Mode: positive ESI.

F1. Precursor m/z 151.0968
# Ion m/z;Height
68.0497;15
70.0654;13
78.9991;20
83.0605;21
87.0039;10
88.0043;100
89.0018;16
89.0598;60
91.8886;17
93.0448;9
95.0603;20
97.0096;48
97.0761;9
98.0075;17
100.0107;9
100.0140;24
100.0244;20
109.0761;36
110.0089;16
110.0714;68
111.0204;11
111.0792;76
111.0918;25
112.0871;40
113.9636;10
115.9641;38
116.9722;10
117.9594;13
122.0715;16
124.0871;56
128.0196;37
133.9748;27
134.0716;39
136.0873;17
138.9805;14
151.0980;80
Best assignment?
Losses from the precursor: NH3 to 134.0716, HCN to 124.0871. Low-mass fragments fit 136.0873 C7H10N3+, 134.0716 C7H8N3+, 124.0871 C6H10N3+, 122.0715 C6H8N3+, 112.0871 C5H10N3+, 110.0714 C5H8N3+, 109.0761 C6H9N2+, 97.0761 C5H9N2+, 95.0603 C5H7N2+, 93.0448 C5H5N2+, 89.0598 C4H9O2+, 83.0605 C4H7N2+, 70.0654 C4H8N+, 68.0497 C4H6N+. tR 6.9 min.

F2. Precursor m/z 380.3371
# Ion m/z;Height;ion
57.0703;2;
71.0858;2;
89.0597;77;
90.0631;4;
90.9766;1;
107.0704;7;C4H11O3+
107.9668;1;
133.0862;42;
134.0894;2;
151.0966;7;C6H15O4+
177.1124;9;
178.1156;1;
195.1232;100;C8H19O5+
196.1265;9;
What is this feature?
Tentatively 3,6,9,12-Tetraoxatetracosan-1-ol, CCCCCCCCCCCCOCCOCCOCCOCCO or a related isomer (C20H42O5, [M+NH4]+). Likely class: Organooxygen compounds. tR 7.0 min.
Structure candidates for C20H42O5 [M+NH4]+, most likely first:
3,6,9,12-Tetraoxatetracosan-1-ol, CCCCCCCCCCCCOCCOCCOCCOCCO 0.69
2-[2-[2-(2-dodecan-2-yloxyethoxy)ethoxy]ethoxy]ethanol, CCCCCCCCCCC(C)OCCOCCOCCOCCO 0.09
2-[2-[2-(2-dodecan-3-yloxyethoxy)ethoxy]ethoxy]ethanol, CCCCCCCCCC(CC)OCCOCCOCCOCCO 0.06
something else 0.16

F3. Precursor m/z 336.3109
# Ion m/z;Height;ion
57.0704;4;C4H9+
64.9778;5;
71.0859;2;
85.1013;2;
89.0598;81;
90.0631;4;
90.9767;8;
107.0704;3;
109.1013;1;
133.0863;15;
134.0895;1;
151.0967;100;C6H15O4+
152.0999;6;
158.9639;4;
226.9515;3;
281.2976;1;
Annotation?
[M+NH4]+ of C18H38O4; probably Triethylene Glycol Monododecyl Ether, CCCCCCCCCCCCOCCOCCOCCO or a near isomer. Likely class: Organooxygen compounds. tR 7.0 min.
Structure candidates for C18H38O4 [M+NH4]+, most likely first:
Triethylene Glycol Monododecyl Ether, CCCCCCCCCCCCOCCOCCOCCO 0.78
2-[2-(2-dodecan-2-yloxyethoxy)ethoxy]ethanol, CCCCCCCCCCC(C)OCCOCCOCCO 0.05
2-[2-(2-dodecan-3-yloxyethoxy)ethoxy]ethanol, CCCCCCCCCC(CC)OCCOCCOCCO 0.04
something else 0.13

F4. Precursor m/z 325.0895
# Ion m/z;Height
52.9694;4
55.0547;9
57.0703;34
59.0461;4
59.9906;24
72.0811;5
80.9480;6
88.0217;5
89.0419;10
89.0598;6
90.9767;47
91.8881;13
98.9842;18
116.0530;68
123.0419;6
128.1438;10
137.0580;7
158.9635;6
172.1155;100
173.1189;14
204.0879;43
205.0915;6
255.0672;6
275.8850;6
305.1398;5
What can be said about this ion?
Low-mass fragments fit 89.0598 C4H9O2+, 57.0703 C4H9+, 55.0547 C4H7+. tR 7.0 min.

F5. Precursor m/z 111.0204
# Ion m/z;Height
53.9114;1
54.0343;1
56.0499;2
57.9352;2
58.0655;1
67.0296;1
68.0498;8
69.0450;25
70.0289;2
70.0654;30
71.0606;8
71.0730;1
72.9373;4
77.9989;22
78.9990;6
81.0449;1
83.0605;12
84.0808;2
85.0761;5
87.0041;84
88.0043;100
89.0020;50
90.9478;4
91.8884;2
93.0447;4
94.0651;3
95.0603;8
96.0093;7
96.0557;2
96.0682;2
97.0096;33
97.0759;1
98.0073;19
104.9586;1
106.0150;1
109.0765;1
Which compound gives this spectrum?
Unknown. tR 7.0 min.

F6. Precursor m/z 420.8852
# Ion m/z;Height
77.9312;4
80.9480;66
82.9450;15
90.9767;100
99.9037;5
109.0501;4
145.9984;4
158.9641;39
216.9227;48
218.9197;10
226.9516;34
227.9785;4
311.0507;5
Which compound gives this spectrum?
Reads as inorganic or metal-containing ion. tR 7.0 min.

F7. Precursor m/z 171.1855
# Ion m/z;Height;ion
54.0213;1;
55.0547;2;
57.0704;7;C4H9+
59.0609;2;
59.9908;2;
60.9637;1;
67.0547;1;
72.0446;7;
72.0810;8;C4H10N+ (C6H13N lost)
73.0287;3;
82.9137;1;
83.0857;3;
86.0966;3;
89.0710;8;
90.0744;2;
100.1121;100;C6H14N+ (C4H9N lost)
101.1155;5;
108.1192;1;
109.1015;2;
110.0214;2;
111.0809;2;
113.1075;4;
128.1438;11;C8H18N+ (C2H5N lost)
130.0616;3;
155.0352;1;
171.1857;5;precursor
What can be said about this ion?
C10H23N2+; most likely C10H22N2 as [M+H]+. No structure assigned. tR 7.0 min.

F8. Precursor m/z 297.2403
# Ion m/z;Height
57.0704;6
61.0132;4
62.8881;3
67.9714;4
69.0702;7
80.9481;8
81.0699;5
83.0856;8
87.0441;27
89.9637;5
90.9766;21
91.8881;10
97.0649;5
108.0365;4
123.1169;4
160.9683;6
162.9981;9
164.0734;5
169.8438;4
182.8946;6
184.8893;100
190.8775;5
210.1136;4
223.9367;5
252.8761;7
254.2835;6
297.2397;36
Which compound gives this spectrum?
Ion formula C16H34NaO3+; adduct and structure open. Another ion of the same compound would help confirm this. Much of the strong signal is not assigned to this ion. tR 7.0 min.

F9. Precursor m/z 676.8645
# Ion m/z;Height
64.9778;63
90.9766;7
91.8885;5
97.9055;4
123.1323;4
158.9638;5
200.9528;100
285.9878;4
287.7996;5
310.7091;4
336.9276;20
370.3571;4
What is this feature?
Reads as inorganic or metal-containing ion. tR 7.0 min.

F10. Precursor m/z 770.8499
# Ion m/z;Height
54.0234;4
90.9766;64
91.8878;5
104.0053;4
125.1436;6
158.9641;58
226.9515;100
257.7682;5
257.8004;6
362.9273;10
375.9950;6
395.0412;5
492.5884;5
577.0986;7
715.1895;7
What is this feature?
Likely salt cluster ion: C11H11O22Na12+. This scan alone may not settle the call. tR 7.0 min.

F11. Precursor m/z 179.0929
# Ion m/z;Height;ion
52.9519;4;
53.9570;3;
59.0609;4;C2H7N2+
61.0412;4;
68.0497;8;C4H6N+
73.0287;22;
88.0215;4;
89.0597;5;
95.0604;20;C5H7N2+ (C3H4N2O lost)
97.0400;4;C4H5N2O+ (C4H6N2 lost)
97.0761;11;C5H9N2+ (C3H2N2O lost)
98.9612;6;
109.0761;5;C6H9N2+ (C2H2N2O lost)
111.9685;22;
113.9637;7;
116.9721;21;
123.0806;13;
127.1458;5;
129.9790;6;
136.0874;5;C7H10N3+ (HNCO lost)
137.0825;100;C6H9N4+ (C2H2O lost)
137.1081;5;
138.0857;12;
138.1030;9;
139.0980;12;
139.9637;8;
139.9881;16;
140.0685;11;C5H8N4O+•
179.0930;18;precursor
Identity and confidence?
C8H11N4O+; most likely C8H10N4O as [M+H]+. No structure assigned. This scan alone may not settle the call. tR 7.0 min.

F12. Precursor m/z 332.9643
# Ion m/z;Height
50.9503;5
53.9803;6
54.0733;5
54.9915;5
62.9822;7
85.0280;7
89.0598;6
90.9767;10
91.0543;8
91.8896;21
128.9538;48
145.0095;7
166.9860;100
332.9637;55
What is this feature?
Reads as inorganic or metal-containing ion. tR 7.1 min.

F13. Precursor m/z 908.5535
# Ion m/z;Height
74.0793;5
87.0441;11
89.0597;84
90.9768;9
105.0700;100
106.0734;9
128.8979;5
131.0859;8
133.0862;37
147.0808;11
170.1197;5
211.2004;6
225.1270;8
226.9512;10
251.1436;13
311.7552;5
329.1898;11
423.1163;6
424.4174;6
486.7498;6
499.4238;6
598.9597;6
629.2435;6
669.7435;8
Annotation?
Low-mass fragments fit 133.0862 C6H13O3+, 131.0859 C10H11+, 105.0700 C8H9+, 89.0597 C4H9O2+, 87.0441 C4H7O2+. tR 7.1 min.

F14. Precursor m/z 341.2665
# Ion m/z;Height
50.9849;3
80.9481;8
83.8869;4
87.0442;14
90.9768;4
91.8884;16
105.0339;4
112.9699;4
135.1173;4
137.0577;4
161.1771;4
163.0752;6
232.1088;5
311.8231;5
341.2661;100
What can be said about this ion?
Ion formula C18H38NaO4+; adduct and structure open. Another ion of the same compound would help confirm this. tR 7.1 min.

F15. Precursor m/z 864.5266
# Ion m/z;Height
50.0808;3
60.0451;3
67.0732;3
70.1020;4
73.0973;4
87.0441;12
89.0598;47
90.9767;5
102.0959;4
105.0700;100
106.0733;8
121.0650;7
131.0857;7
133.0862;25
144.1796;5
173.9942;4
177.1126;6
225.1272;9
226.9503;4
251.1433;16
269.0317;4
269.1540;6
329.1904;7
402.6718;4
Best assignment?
Low-mass fragments fit 133.0862 C6H13O3+, 131.0857 C10H11+, 121.0650 C8H9O+, 105.0700 C8H9+, 89.0598 C4H9O2+, 87.0441 C4H7O2+. tR 7.1 min.

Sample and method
Acquired on: Q Exactive
Study design: Runs include samples, blanks and pooled QC mixes run before, during and after the sequence.
Title: Laboratory UC Berkeley Metabolomics
